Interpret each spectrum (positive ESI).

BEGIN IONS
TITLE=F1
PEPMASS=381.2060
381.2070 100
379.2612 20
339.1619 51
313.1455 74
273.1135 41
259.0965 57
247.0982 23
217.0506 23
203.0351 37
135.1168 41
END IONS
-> Ion formula probably C24H29O4+. A better scan would help confirm this. Retention 511 s.

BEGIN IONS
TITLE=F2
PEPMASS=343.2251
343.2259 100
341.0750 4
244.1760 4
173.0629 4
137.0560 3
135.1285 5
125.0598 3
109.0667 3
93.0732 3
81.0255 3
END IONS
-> Ion formula probably C20H32NaO3+. A better scan would help confirm this. Retention 512 s.

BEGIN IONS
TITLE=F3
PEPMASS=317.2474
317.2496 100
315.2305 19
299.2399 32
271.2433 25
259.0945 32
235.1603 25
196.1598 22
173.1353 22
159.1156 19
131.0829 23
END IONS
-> Ion formula probably C21H33O2+. Some main peaks are unassigned, so the spectrum may be mixed. Retention 513 s.

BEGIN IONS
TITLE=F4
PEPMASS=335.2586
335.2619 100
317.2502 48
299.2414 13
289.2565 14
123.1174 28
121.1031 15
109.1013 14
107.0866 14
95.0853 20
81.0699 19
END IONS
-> Small ions: 123.1174 C9H15+, 109.1013 C8H13+, 95.0853 C7H11+, 81.0699 C6H9+. Retention 513 s.

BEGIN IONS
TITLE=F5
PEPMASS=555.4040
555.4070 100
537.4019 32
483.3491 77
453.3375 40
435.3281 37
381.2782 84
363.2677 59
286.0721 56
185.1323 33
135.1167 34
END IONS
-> The ion is C35H55O5+. Retention 516 s.

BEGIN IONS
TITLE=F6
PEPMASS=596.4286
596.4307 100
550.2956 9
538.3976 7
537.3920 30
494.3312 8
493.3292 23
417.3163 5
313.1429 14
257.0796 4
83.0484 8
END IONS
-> Not annotated. Retention 517 s.

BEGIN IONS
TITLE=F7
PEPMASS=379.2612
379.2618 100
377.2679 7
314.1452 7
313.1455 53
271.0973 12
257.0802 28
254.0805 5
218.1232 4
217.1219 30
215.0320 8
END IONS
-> The ion is C24H36NaO2+. This ion alone may not settle the call. Retention 517 s.

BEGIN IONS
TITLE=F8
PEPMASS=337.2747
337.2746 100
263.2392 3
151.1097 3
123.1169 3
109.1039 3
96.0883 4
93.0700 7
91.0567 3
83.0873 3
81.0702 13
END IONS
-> The ion is C21H37O3+. Retention 520 s.

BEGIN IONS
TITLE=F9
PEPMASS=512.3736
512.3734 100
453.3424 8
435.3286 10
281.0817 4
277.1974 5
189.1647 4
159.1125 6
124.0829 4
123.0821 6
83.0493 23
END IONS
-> Ion formula probably C32H50NO4+. Retention 520 s.

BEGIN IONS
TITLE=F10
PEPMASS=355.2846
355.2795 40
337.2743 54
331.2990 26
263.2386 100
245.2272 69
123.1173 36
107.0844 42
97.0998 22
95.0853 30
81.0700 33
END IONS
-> The ion is C21H39O4+. Retention 521 s.

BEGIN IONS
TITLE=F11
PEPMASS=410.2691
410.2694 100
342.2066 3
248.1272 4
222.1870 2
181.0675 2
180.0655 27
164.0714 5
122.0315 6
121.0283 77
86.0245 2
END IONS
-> Ion formula probably C26H36NO3+. Confidence 0.81. Retention 522 s.
Peak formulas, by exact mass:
m/z 121.0283 C7H5O2+
m/z 164.0714 C9H10NO2+
m/z 180.0655 C9H10NO3+
m/z 342.2066 C21H28NO3+
m/z 410.2694 precursor

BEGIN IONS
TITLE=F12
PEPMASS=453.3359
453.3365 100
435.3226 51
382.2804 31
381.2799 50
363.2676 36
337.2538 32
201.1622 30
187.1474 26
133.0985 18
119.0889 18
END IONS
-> The ion is C30H45O3+. A better scan would help confirm this. Retention 522 s.

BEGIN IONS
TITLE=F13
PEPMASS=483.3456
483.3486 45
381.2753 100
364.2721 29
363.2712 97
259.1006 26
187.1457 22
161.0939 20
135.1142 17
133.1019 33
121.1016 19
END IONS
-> Ion formula probably C29H48NaO4+. Confidence 0.68. Retention 522 s.
Peak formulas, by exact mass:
m/z 121.1016 C9H13+
m/z 133.1019 C10H13+
m/z 161.0939 C9H14NaO+
m/z 381.2753 C24H38NaO2+
m/z 483.3486 precursor
Possible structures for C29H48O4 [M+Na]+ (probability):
Lexacalcitol, C=C1C(=CC=C2CCCC3(C)C2CCC3C(C)OCCCC(O)(CC)CC)CC(O)CC1O: 25%
not listed: 75%

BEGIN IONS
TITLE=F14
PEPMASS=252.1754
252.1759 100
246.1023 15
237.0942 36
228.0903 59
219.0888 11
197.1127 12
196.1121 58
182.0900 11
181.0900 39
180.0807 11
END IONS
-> Ion formula probably C18H22N+. A better scan would help confirm this. Retention 525 s.

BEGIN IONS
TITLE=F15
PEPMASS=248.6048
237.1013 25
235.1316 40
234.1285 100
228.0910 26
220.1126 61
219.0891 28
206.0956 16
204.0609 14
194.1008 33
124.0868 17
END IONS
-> No confident match or formula. Retention 526 s.

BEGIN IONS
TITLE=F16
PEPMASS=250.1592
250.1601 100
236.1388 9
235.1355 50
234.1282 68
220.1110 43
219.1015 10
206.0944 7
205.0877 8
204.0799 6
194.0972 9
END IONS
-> Likely formula C18H19N ([M+H]+, ion C18H20N+). A better scan would help confirm this. Confidence 0.82. Retention 527 s.
Peak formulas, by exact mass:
m/z 194.0972 C14H12N+
m/z 234.1282 C17H16N+
m/z 235.1355 C17H17N+•
m/z 250.1601 precursor

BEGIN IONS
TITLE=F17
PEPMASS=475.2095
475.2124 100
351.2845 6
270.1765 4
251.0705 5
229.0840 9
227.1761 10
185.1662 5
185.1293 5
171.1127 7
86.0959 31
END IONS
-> Small ions: 171.1127 C8H15N2O2+. Retention 529 s.

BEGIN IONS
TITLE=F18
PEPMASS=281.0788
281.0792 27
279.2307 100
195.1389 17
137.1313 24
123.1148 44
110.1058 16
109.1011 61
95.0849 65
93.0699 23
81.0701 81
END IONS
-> Ion formula probably C15H14NaO4+. Retention 530 s.

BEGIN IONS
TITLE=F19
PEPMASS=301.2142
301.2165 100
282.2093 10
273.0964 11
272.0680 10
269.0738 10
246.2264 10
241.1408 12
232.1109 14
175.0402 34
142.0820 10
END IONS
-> Unknown. Retention 531 s.

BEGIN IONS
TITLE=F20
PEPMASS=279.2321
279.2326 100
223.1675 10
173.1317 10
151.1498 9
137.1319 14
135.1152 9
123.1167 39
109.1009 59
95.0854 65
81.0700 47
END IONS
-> Likely the lipid FA 18:3 (C18H30O2, [M+H]+). Confidence 0.82. Retention 532 s.
Peak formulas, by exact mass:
m/z 81.0700 C6H9+
m/z 95.0854 C7H11+
m/z 109.1009 C8H13+
m/z 123.1167 C9H15+
m/z 137.1319 C10H17+
m/z 279.2326 precursor

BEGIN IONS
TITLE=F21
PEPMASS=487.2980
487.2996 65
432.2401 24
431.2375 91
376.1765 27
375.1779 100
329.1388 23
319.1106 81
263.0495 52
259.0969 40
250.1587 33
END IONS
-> Likely formula C29H43O4P ([M+H]+, ion C29H44O4P+). Retention 534 s.

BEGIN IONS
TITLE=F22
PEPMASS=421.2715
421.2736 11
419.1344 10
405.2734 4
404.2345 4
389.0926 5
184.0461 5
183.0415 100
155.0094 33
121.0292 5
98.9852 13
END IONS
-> Ion formula probably C21H42O6P+. A better scan would help confirm this. Confidence 0.65. Retention 535 s.
Peak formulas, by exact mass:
m/z 98.9852 H4O4P+
m/z 121.0292 C7H5O2+
m/z 183.0415 C5H12O5P+
m/z 421.2736 precursor
Possible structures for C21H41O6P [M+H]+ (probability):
CPA(18:0/0:0), CCCCCCCCCCCCCCCCCC(=O)OCC1COP(=O)(O)O1: 13%
CCCCCCCCCCCCCCCC(=O)OC=CCOP(=O)(O)OCC: 8%
CCCCCCCC=CCCCCCCCCC1OCC(COP(=O)(O)O)O1: 6%
not listed: 73%

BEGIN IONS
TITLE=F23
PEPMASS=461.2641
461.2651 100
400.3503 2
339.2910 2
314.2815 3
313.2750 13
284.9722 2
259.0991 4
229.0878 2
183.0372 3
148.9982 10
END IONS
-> Ion formula probably C21H43NaO7P+. A better scan would help confirm this. Retention 535 s.

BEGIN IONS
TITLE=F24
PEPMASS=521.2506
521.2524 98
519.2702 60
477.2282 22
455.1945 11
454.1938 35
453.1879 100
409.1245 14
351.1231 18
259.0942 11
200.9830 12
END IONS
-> Ion formula probably C29H38NaO7+. A better scan would help confirm this. Retention 536 s.

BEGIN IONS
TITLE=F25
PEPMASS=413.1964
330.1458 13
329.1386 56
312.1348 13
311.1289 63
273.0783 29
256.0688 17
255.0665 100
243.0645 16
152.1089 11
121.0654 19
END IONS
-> The ion is C24H29O6+. Retention 536 s.

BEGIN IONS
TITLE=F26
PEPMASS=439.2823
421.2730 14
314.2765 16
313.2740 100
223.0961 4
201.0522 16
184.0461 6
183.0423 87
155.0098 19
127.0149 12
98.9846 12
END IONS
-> [M+H]+ of C21H43O7P; a weak lead is CCCCCCCCCCCCCCCC(=O)OCC(O)COP(=O)(O)OCC or something close to it. Class: Glycerophospholipids. Confidence 0.67. Retention 537 s.
Peak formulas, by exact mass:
m/z 98.9846 H4O4P+
m/z 127.0149 C2H8O4P+
m/z 155.0098 C3H8O5P+
m/z 183.0423 C5H12O5P+
m/z 201.0522 C5H14O6P+
m/z 313.2740 C19H37O3+
m/z 421.2730 C21H42O6P+
Possible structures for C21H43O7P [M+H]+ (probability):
CCCCCCCCCCCCCCCC(=O)OCC(O)COP(=O)(O)OCC: 67%
CCCCCCCCCCCCCCCC(=O)OCC(O)COP(=O)(OC)OC: 7%
not listed: 26%

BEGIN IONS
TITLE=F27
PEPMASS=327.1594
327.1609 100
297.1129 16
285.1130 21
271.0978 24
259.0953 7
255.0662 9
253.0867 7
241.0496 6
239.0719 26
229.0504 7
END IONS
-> Likely formula C20H22O4 ([M+H]+, ion C20H23O4+). Retention 538 s.

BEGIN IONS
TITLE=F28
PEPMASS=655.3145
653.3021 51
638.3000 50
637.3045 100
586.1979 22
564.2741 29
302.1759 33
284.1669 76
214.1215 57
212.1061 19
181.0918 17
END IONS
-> Ion formula probably C37H43N4O7+. A better scan would help confirm this. Retention 540 s.

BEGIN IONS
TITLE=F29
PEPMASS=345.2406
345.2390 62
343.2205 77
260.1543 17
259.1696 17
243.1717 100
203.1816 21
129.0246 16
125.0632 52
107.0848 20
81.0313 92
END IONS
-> Ion formula probably C20H34NaO3+. Some main peaks are unassigned, so the spectrum may be mixed. Retention 541 s.

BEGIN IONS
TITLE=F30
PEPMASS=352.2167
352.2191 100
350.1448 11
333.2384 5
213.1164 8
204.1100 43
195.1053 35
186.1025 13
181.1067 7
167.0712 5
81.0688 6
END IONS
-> Unassigned. Retention 543 s.

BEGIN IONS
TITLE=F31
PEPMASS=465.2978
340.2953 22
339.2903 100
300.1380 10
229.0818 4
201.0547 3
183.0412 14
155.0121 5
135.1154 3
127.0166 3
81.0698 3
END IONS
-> Ion formula probably C23H46O7P+. A better scan would help confirm this. Confidence 0.80. Retention 543 s.
Peak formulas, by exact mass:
m/z 183.0412 C5H12O5P+
m/z 339.2903 C21H39O3+
Possible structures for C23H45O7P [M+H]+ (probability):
CCCCCCCCC=CCCCCCCCC(=O)OCC(O)COP(=O)(OC)OC: 22%
CCCCCCCCC=CCCCCCCCC(=O)OCC(O)COP(=O)(O)OCC: 21%
CCCCCCCCCCCCCCCC=CC(=O)OCC(O)COP(=O)(O)OCC: 5%
not listed: 52%

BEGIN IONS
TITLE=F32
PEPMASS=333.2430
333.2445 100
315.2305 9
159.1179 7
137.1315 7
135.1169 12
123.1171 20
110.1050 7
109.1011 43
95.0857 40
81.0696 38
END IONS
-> Likely formula C21H32O3 ([M+H]+, ion C21H33O3+). Confidence 0.71. Retention 544 s.
Peak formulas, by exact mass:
m/z 81.0696 C6H9+
m/z 95.0857 C7H11+
m/z 109.1011 C8H13+
m/z 123.1171 C9H15+
m/z 135.1169 C10H15+
m/z 159.1179 C12H15+
m/z 333.2445 precursor

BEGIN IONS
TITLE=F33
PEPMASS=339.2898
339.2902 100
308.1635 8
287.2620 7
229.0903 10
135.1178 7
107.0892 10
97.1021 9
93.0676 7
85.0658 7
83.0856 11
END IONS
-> The ion is C21H39O3+. Retention 545 s.

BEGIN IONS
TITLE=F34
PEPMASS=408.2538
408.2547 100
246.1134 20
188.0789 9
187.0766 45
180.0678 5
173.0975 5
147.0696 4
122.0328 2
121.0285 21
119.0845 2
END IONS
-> Ion formula probably C26H34NO3+. A better scan would help confirm this. Retention 546 s.

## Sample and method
Organism or sample type: Citrus sinensis
Instrument: maXis 4G
Preparation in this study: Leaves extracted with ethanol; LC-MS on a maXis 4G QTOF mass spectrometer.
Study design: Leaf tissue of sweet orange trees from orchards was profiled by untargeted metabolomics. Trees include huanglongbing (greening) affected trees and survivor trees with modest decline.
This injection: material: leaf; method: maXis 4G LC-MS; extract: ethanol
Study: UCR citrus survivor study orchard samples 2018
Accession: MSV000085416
